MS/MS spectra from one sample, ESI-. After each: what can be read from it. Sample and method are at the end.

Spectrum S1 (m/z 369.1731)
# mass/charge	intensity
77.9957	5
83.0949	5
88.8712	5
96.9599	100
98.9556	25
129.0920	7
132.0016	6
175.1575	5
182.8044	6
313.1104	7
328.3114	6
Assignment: Likely formula C19H30O5S ([M-H]-, ion C19H29O5S-). This scan alone may not settle the call. Retention 8.4 min. Collision energy 35.
Assigned peaks: 96.9599 HO4S- | 129.0920 C7H13O2- | 313.1104 C15H21O5S- loss of C4H8
Chance of each structure for C19H30O5S [M-H]-: epiandrosterone sulfate, CC12CCC3C(CCC4CC(OS(=O)(=O)O)CCC43C)C1CCC2=O 0.38 | not listed 0.62

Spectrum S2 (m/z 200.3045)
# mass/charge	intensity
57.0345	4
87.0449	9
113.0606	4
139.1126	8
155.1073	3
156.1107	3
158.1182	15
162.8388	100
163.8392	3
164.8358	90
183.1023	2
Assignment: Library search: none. No confident formula. Retention 8.4 min. Collision energy 35.

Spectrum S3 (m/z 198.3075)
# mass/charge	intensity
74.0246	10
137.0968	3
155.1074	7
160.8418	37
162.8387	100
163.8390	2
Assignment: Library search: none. No confident formula. Retention 8.4 min. Collision energy 35.

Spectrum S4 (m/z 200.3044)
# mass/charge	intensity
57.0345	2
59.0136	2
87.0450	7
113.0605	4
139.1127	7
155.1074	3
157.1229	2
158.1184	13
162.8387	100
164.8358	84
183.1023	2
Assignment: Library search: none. No confident formula. Retention 8.4 min. Collision energy 35.

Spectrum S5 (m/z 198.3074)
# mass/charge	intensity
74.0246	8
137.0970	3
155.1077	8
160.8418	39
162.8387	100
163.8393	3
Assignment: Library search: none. No confident formula. Retention 8.4 min. Collision energy 35.

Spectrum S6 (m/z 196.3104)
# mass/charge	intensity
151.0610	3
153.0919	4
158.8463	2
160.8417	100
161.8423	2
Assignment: Likely inorganic or metal-containing ion. This scan alone may not settle the call. Retention 8.4 min. Collision energy 35.

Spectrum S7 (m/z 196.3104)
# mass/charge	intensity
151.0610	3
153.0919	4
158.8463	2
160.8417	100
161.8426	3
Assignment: Likely inorganic or metal-containing ion. This scan alone may not settle the call. Retention 8.4 min. Collision energy 35.

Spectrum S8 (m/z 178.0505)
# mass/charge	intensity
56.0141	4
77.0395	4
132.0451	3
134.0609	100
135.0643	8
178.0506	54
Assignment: [M-H]- of C9H9NO3; best candidate, uncertain: Hippuric acid, O=C(O)CNC(=O)c1ccccc1. Retention 8.4 min. Collision energy 35.
Assigned peaks: 134.0609 C8H8NO- loss of CO2 | 178.0506 C9H8NO3- precursor
Chance of each structure for C9H9NO3 [M-H]-: Hippuric acid, O=C(O)CNC(=O)c1ccccc1 0.69 | not listed 0.31

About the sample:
Acquired on: Thermo Orbitrap Exploris 480
Run type: pooled QC
Run details: material: Urine; chromatography: Reversed phase; ACQUITY UPLC HSS C18 (100 x 2.1mm,1.8um)
Dataset: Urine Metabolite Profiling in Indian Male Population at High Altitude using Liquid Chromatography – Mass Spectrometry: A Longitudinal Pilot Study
